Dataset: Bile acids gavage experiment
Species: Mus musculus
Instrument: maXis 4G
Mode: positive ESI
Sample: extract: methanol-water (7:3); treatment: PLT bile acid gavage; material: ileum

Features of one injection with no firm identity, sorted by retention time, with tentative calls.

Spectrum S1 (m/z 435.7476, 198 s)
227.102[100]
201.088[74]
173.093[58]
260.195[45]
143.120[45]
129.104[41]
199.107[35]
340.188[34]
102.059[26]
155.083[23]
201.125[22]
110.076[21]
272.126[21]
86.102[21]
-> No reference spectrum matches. No confident formula. Low-mass fragments fit 173.093 C7H13N2O3+, 155.083 C7H11N2O2+.

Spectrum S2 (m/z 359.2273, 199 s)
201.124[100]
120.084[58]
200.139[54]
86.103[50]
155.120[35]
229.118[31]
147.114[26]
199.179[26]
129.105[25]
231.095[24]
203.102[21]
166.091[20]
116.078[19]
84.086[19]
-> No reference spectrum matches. No confident formula.

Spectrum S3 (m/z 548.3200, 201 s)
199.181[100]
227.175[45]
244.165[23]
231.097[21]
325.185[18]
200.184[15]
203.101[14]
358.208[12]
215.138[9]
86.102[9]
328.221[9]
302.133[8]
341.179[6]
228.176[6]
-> Best ion formula, uncertain: C27H50NO8S+. The call may need more than this one scan. Some main peaks are unassigned, so the spectrum may be mixed.

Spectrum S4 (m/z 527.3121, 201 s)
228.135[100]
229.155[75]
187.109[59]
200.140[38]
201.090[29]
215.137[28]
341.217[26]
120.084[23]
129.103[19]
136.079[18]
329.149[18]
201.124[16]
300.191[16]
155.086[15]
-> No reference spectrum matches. No confident formula. Low-mass fragments fit 155.086 C12H11+, 129.103 C6H13N2O+.

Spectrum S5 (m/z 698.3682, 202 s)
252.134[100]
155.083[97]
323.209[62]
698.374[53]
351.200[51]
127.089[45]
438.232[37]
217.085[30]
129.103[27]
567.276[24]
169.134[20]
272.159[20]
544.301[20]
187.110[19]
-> Best ion formula, uncertain: C31H52N7O11+.
Peak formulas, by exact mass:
- m/z 129.103 C6H13N2O+
- m/z 155.083 C7H11N2O2+
- m/z 169.134 C9H17N2O+
- m/z 187.110 C11H13N3+•
- m/z 217.085 C9H9N6O+
- m/z 252.134 C10H16N6O2+•
- m/z 323.209 C16H27N4O3+
- m/z 351.200 C12H27N6O6+
- m/z 438.232 C15H32N7O8+
- m/z 544.301 C24H42N5O9+
- m/z 698.374 C31H52N7O11+ (precursor)

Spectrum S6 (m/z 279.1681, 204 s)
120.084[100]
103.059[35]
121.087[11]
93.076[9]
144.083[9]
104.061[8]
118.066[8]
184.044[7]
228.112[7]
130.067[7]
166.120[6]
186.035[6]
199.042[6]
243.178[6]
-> Ion formula C15H23N2O3+; adduct and structure open. Some main peaks are unassigned, so the spectrum may be mixed.

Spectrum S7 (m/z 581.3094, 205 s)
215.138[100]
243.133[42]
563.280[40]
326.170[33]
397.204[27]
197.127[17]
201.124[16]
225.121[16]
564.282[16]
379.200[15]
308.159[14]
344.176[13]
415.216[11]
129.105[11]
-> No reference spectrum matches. No confident formula.

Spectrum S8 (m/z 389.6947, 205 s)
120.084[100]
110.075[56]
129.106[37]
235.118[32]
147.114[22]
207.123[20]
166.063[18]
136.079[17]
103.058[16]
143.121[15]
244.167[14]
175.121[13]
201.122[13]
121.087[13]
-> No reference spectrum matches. No confident formula. Low-mass fragments fit 147.114 C6H15N2O2+.

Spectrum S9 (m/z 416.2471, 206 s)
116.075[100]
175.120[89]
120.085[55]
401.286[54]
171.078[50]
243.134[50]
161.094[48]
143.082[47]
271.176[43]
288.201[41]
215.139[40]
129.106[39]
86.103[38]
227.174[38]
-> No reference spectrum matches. No confident formula. Low-mass fragments fit 143.082 C6H11N2O2+.

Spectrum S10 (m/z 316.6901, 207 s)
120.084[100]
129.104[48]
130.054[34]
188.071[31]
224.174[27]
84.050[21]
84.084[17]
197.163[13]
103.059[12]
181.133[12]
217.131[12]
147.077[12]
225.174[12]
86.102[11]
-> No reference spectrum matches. No confident formula.

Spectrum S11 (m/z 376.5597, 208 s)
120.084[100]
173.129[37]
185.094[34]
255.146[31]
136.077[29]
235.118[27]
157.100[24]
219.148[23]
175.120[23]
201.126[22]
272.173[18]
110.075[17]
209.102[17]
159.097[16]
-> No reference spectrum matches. No confident formula.

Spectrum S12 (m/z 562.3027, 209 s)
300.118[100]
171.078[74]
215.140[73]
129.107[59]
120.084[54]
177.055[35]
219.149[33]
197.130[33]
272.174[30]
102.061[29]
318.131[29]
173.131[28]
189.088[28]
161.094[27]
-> Best ion formula, uncertain: C24H44N5O10+. A better scan would help confirm this.
Peak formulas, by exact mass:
- m/z 171.078 C7H11N2O3+
- m/z 177.055 C10H9O3+
- m/z 189.088 C7H13N2O4+
- m/z 197.130 C10H17N2O2+
- m/z 215.140 C10H19N2O3+
- m/z 219.149 C13H19N2O+
- m/z 272.174 C11H22N5O3+
- m/z 318.131 C12H20N3O7+

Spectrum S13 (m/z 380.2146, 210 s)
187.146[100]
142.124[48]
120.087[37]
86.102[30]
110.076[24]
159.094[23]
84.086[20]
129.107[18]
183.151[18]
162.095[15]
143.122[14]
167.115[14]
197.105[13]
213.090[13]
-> C19H30N3O5+; most likely C19H29N3O5 as [M+H]+. No structure assigned.

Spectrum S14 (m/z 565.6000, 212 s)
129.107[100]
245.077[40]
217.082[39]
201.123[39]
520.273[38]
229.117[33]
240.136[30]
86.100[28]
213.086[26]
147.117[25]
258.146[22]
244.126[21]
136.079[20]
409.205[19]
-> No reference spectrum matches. No confident formula. Low-mass fragments fit 147.117 C11H15+.

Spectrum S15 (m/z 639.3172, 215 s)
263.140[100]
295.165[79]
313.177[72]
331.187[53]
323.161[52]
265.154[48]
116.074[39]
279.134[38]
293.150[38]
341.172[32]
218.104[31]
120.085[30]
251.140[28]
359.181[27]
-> Best ion formula, uncertain: C30H47N4O11+.
Peak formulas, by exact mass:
- m/z 218.104 C9H16NO5+
- m/z 251.140 C13H19N2O3+
- m/z 263.140 C14H19N2O3+
- m/z 279.134 C14H19N2O4+
- m/z 313.177 C15H25N2O5+
- m/z 323.161 C16H23N2O5+
- m/z 331.187 C15H27N2O6+
- m/z 341.172 C16H25N2O6+
Candidates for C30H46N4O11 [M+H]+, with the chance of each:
- CC(C)CC(NC(=O)C(NCC(=O)C(O)C(O)C(O)CO)C(C)O)C(=O)NC(Cc1ccccc1)C(=O)N1CCCC1C(=O)O (in silico), p=14%
- not listed, p=86%

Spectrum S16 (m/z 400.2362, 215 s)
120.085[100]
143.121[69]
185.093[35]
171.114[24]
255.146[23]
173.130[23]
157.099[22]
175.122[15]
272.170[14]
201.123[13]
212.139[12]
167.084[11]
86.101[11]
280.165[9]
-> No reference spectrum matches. No confident formula. Low-mass fragments fit 173.130 C8H17N2O2+, 171.114 C8H15N2O2+.

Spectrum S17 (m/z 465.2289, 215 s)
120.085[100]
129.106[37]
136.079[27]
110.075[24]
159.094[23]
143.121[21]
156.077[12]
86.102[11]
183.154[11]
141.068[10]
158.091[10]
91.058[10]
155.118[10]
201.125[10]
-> Best ion formula, uncertain: C22H33N4O7+. A better scan would help confirm this. Some main peaks are unassigned, so the spectrum may be mixed.

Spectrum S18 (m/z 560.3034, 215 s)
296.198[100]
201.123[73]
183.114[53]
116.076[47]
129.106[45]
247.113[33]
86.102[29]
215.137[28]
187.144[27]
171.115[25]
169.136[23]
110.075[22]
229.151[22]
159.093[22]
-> Best ion formula, uncertain: C28H42N5O7+. Another ion of the same compound would help confirm this.
Peak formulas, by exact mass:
- m/z 159.093 C10H11N2+
- m/z 183.114 C9H15N2O2+
- m/z 187.144 C9H19N2O2+
- m/z 247.113 C18H15O+
- m/z 296.198 C15H26N3O3+

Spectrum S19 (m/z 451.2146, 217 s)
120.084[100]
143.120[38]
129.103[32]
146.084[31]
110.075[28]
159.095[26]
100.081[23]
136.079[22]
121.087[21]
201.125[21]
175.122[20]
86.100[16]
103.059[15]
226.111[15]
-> Best ion formula, uncertain: C21H31N4O7+. A better scan would help confirm this. Some main peaks are unassigned, so the spectrum may be mixed.

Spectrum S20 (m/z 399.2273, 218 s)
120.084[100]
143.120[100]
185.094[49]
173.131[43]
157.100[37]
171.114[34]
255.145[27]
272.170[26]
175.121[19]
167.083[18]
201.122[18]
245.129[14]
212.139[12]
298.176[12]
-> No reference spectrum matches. No confident formula. Low-mass fragments fit 171.114 C8H15N2O2+, 167.083 C8H11N2O2+.

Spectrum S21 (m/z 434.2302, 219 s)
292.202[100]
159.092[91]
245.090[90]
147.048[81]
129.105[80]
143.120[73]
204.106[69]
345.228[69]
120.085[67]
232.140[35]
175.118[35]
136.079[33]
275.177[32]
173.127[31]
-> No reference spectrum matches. No confident formula. Low-mass fragments fit 159.092 C10H11N2+.

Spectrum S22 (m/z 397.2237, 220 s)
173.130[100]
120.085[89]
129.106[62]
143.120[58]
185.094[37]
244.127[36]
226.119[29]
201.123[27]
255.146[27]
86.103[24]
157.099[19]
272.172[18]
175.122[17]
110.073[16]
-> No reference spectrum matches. No confident formula. Low-mass fragments fit 173.130 C8H17N2O2+.

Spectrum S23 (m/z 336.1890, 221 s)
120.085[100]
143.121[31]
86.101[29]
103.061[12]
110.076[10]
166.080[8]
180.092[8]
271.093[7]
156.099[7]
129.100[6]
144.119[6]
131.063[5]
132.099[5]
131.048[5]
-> C17H26N3O4+; most likely C17H25N3O4 as [M+H]+. No structure assigned. Some main peaks are unassigned, so the spectrum may be mixed.

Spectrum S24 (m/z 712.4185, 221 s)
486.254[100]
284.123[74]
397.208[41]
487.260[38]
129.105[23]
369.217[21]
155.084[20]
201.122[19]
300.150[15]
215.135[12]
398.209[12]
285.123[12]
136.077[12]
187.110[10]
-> C33H58N7O10+; most likely C33H57N7O10 as [M+H]+. No structure assigned.
Peak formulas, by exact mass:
- m/z 136.077 C8H10NO+
- m/z 187.110 C8H15N2O3+
- m/z 300.150 C20H18N3+
- m/z 486.254 C16H36N7O10+

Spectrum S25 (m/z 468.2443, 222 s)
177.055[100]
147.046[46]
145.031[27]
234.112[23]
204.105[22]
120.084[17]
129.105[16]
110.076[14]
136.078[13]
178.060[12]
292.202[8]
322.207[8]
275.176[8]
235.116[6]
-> [M+H]+ of C26H33N3O5; a weak lead is COc1cc(C=CC(=O)NCCCCNCCCNC(=O)C=Cc2ccc(O)cc2)ccc1O or something close to it. A better scan would help confirm this.
Peak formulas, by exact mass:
- m/z 147.046 C9H7O2+
- m/z 177.055 C10H9O3+
- m/z 275.176 C16H23N2O2+
Candidates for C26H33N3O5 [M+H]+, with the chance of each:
- COc1cc(C=CC(=O)NCCCCNCCCNC(=O)C=Cc2ccc(O)cc2)ccc1O, p=7%
- COc1cc(C=CC(=O)NCCCCN(CCCN)C(=O)C=Cc2ccc(O)cc2)ccc1O, p=6%
- COc1cc(C=CC(=O)N(CCCCN)CCCNC(=O)C=Cc2ccc(O)cc2)ccc1O, p=5%
- COc1cc(C=CC(=O)N(CCCN)CCCCNC(=O)C=Cc2ccc(O)cc2)ccc1O, p=4%
- not listed, p=78%

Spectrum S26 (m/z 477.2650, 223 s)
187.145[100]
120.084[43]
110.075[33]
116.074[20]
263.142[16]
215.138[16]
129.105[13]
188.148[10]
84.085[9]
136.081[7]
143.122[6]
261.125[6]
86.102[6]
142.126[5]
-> Ion formula C24H37N4O6+; adduct and structure open. A better scan would help confirm this. Some main peaks are unassigned, so the spectrum may be mixed.

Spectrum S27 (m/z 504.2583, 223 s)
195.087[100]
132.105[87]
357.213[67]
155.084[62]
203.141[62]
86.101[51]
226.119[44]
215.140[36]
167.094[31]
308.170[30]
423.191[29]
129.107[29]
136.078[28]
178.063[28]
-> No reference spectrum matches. No confident formula.

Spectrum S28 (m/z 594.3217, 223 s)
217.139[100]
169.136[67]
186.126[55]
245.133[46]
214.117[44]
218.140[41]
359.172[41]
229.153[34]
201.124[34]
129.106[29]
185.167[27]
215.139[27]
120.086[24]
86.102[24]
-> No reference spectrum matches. No confident formula.

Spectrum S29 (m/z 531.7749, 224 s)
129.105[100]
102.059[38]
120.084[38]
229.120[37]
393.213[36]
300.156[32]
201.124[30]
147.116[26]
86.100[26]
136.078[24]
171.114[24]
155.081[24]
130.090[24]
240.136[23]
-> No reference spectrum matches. No confident formula. Low-mass fragments fit 171.114 C8H15N2O2+.
